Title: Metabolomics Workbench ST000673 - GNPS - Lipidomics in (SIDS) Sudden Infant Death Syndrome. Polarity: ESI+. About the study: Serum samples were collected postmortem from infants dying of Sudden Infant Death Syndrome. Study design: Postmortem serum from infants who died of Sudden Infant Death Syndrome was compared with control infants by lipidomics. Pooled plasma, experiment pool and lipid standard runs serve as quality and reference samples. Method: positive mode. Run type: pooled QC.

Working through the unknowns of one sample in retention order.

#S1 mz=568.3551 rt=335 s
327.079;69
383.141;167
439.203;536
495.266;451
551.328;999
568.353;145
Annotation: Ion C34H51NO4P+, likely [M+NH4]+ of C34H47O4P; structure open.
Annotated peaks: 327.079 C18H16O4P+; 383.141 C22H24O4P+; 439.203 C26H32O4P+; 495.266 C30H40O4P+ loss of C4H11N; 551.328 C34H48O4P+ loss of NH3; 568.353 precursor
Candidates for C34H47O4P [M+NH4]+, with the chance of each: bis(2,4-ditert-butylphenyl) phenyl phosphate, CC(C)(C)c1ccc(OP(=O)(Oc2ccccc2)Oc2ccc(C(C)(C)C)cc2C(C)(C)C)c(C(C)(C)C)c1, p=0.22; CC(C)(C)c1ccc(OP(=O)(Oc2ccc(C(C)(C)C)cc2)Oc2ccc(C(C)(C)C)cc2C(C)(C)C)cc1 (in silico), p=0.12; not listed, p=0.66

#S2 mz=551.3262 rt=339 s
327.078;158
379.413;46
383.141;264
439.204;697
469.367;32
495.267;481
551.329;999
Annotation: Tentatively bis(2,4-ditert-butylphenyl) phenyl phosphate, CC(C)(C)c1ccc(OP(=O)(Oc2ccccc2)Oc2ccc(C(C)(C)C)cc2C(C)(C)C)c(C(C)(C)C)c1 (C34H47O4P, [M+H]+). Likely class: Organic phosphoric acids and derivatives.
Annotated peaks: 327.078 C18H16O4P+; 383.141 C22H24O4P+; 439.204 C26H32O4P+; 495.267 C30H40O4P+ loss of C4H8; 551.329 precursor
Candidates for C34H47O4P [M+H]+, with the chance of each: bis(2,4-ditert-butylphenyl) phenyl phosphate, CC(C)(C)c1ccc(OP(=O)(Oc2ccccc2)Oc2ccc(C(C)(C)C)cc2C(C)(C)C)c(C(C)(C)C)c1, p=0.55; not listed, p=0.45

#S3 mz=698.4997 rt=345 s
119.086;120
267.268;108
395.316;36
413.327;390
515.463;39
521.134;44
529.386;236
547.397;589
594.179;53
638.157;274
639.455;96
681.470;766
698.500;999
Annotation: Tentative composition C42H68NO7+.
Annotated peaks: 119.086 C9H11+; 267.268 C18H35O+; 395.316 C24H43O4+; 413.327 C24H45O5+; 515.463 C38H59+; 529.386 C33H53O5+; 547.397 C33H55O6+; 681.470 C42H65O7+ loss of NH3; 698.500 precursor
Candidates for C42H64O7 [M+NH4]+, with the chance of each: CCCCCCCCCCCCCCCCCC(=O)OCC(O)C1OC(c2ccc(C)c(C)c2)OC2COC(c3ccc(C)c(C)c3)OC21, p=0.23; not listed, p=0.77

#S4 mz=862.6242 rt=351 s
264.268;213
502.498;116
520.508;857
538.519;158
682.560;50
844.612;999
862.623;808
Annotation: Tentatively the lipid Hex2Cer 34:1;O2 (C46H87NO13, [M+H]+).
Annotated peaks: 264.268 C18H34N+; 502.498 C34H64NO+; 520.508 C34H66NO2+; 538.519 C34H68NO3+; 682.560 C40H76NO7+; 844.612 C46H86NO12+ loss of H2O; 862.623 precursor

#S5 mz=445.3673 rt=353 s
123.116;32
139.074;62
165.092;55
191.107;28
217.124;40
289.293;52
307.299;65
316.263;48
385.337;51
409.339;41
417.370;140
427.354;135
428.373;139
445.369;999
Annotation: Ion formula C29H49O3+; adduct and structure open. A better scan would help confirm this.

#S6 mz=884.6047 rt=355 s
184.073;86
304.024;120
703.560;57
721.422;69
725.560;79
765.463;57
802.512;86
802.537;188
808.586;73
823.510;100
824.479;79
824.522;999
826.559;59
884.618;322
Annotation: Likely the lipid Hex2Cer 34:1;O2 (C46H87NO13, [M+Na]+). Another ion of the same compound would help confirm this.
Annotated peaks: 808.586 C44H83NNaO10+ loss of C2H4O3; 884.618 precursor

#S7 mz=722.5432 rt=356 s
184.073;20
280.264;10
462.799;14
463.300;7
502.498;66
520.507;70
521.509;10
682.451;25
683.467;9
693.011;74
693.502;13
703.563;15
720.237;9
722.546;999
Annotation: Ion formula C40H78NNaO6P+; adduct and structure open. Another ion of the same compound would help confirm this.

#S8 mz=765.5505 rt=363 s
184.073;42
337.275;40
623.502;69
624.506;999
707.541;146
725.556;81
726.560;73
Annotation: Tentative composition C43H78N2O7P+.

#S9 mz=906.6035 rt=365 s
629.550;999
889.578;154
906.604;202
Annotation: Tentatively the lipid PI 38:3 (C47H85O13P, [M+NH4]+).
Annotated peaks: 629.550 C41H73O4+; 889.578 C47H86O13P+ loss of NH3; 906.604 precursor

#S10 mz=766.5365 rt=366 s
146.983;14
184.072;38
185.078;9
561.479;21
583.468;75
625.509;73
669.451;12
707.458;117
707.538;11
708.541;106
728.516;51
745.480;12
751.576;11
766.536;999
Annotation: Tentative composition C41H78NNaO8P+.
Annotated peaks: 146.983 C2H5NaO4P+; 184.072 C9H12O4+•; 669.451 C37H66O8P+ loss of C4H12NNa; 707.458 C38H69NaO8P+ loss of C3H9N; 707.538 C40H77NaO6P+ loss of CHNO2; 728.516 C38H76NNaO8P+ loss of C3H2; 766.536 precursor

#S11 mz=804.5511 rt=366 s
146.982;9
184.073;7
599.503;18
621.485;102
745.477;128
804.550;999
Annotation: Ion C44H80NNaO8P+, likely [M+Na]+ of C44H80NO8P; structure open. Likely class: Glycerophospholipids.
Annotated peaks: 146.982 C2H5NaO4P+; 745.477 C41H71NaO8P+ loss of C3H9N; 804.550 precursor

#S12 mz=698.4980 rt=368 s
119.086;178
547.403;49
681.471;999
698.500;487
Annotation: Tentative composition C42H68NO7+.
Annotated peaks: 119.086 C9H11+; 681.471 C42H65O7+ loss of NH3; 698.500 precursor
Candidates for C42H64O7 [M+NH4]+, with the chance of each: CCCCCCCCCCCCCCCCCC(=O)OCC(O)C1OC(c2ccc(C)c(C)c2)OC2COC(c3ccc(C)c(C)c3)OC21, p=0.14; not listed, p=0.86

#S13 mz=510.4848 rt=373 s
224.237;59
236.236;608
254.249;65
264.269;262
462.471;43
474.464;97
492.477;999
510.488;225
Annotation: Tentatively the lipid Cer 32:1;O2 (C32H63NO3, [M+H]+).
Annotated peaks: 224.237 C15H30N+; 236.236 C16H30N+; 254.249 C16H32NO+; 264.269 C18H34N+; 492.477 C32H62NO2+ loss of H2O; 510.488 precursor

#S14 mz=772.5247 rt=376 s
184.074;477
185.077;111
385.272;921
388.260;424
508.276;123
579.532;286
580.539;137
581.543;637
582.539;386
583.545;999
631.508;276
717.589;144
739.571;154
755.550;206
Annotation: Tentative composition C45H75NO7P+.
Annotated peaks: 184.074 C5H15NO4P+; 388.260 C20H39NO4P+; 579.532 C37H71O4+; 583.545 C40H71O2+; 631.508 C43H67O3+

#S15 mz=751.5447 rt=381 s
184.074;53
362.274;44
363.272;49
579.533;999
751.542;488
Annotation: Tentative composition C40H80O10P+.
Annotated peaks: 363.272 C19H39O6+; 579.533 C37H71O4+; 751.542 precursor

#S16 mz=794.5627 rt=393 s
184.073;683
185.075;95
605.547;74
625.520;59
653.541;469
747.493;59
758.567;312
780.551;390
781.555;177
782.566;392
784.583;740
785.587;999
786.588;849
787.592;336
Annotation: Ion formula C45H81NO8P+; adduct and structure open.

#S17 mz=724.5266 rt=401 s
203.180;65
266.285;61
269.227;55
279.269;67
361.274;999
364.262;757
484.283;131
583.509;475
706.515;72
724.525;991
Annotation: Tentatively the lipid PE O-36:5 (C41H74NO7P, [M+H]+).
Annotated peaks: 203.180 C15H23+; 266.285 C18H36N+; 269.227 C20H29+; 279.269 C19H35O+; 361.274 C23H37O3+; 484.283 C25H43NO6P+; 583.509 C39H67O3+; 706.515 C41H73NO6P+ loss of H2O; 724.525 precursor

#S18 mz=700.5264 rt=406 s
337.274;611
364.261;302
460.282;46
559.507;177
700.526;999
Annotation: Tentatively the lipid PE O-34:3 (C39H74NO7P, [M+H]+).
Annotated peaks: 337.274 C21H37O3+; 364.261 C18H39NO4P+; 460.282 C23H43NO6P+; 559.507 C37H67O3+; 700.526 precursor

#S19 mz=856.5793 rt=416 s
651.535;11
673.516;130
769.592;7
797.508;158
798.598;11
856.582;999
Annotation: Ion C48H84NNaO8P+, likely [M+Na]+ of C48H84NO8P; structure open. Likely class: Glycerophospholipids.
Annotated peaks: 797.508 C45H75NaO8P+ loss of C3H9N; 856.582 precursor

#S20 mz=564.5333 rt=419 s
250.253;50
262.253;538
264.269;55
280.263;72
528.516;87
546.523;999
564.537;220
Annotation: Tentatively the lipid Cer 36:2;O2 (C36H69NO3, [M+H]+).
Annotated peaks: 250.253 C17H32N+; 262.253 C18H32N+; 264.269 C18H34N+; 280.263 C18H34NO+; 528.516 C36H66NO+ loss of 2 H2O; 546.523 C36H68NO2+ loss of H2O; 564.537 precursor

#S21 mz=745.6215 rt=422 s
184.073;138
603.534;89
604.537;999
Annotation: Ion formula C42H86N2O6P+; adduct and structure open.

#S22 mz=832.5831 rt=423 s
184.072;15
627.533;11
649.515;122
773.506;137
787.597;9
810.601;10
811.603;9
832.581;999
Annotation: Ion C46H84NNaO8P+, likely [M+Na]+ of C46H84NO8P; structure open. Likely class: Glycerophospholipids.
Annotated peaks: 773.506 C43H75NaO8P+ loss of C3H9N; 832.581 precursor

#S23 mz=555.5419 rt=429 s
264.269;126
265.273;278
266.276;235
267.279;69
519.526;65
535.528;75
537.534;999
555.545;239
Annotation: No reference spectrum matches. Tentative formulas, best first: C34H71N2O3+, score 0.83. If right, neutral C34H70N2O3, [M+H]+. Assuming C34H71N2O3+: fragment formulas: 537.534 C34H69N2O2+, 519.526 C34H67N2O+, 264.269 C18H34N+. Losses from the precursor: H2O to 537.534.

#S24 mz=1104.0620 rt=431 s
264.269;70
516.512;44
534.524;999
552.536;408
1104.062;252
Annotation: Tentative composition C70H139N2O6+. Some main peaks are unassigned, so the spectrum may be mixed.

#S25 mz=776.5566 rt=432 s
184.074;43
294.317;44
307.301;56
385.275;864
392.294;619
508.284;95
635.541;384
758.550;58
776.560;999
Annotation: Tentatively the lipid PE O-40:7 (C45H78NO7P, [M+H]+).
Annotated peaks: 184.074 C5H15NO4P+; 294.317 C20H40N+; 307.301 C21H39O+; 385.275 C25H37O3+; 508.284 C27H43NO6P+; 635.541 C43H71O3+; 758.550 C45H77NO6P+ loss of H2O; 776.560 precursor

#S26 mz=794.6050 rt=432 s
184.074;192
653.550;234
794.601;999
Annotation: Ion C46H85NO7P+, likely [M+H]+ of C46H84NO7P; structure open. Likely class: Glycerophospholipids.
Annotated peaks: 184.074 C5H15NO4P+; 794.601 precursor

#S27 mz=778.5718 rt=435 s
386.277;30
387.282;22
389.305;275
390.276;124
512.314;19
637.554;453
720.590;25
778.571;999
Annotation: Ion formula C45H81NO7P+; adduct and structure open.

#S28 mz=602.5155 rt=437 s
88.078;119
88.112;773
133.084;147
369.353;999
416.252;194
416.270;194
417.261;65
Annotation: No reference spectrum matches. Tentative formulas, best first: C38H68NO4+, score 0.11. Fragments with one fitting formula: 88.112 C5H14N+.

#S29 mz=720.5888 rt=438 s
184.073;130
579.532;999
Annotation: Likely the lipid PC O-32:0 (C40H82NO7P, [M+H]+). A better scan would help confirm this.
Annotated peaks: 184.073 C5H15NO4P+; 579.532 C37H71O4+
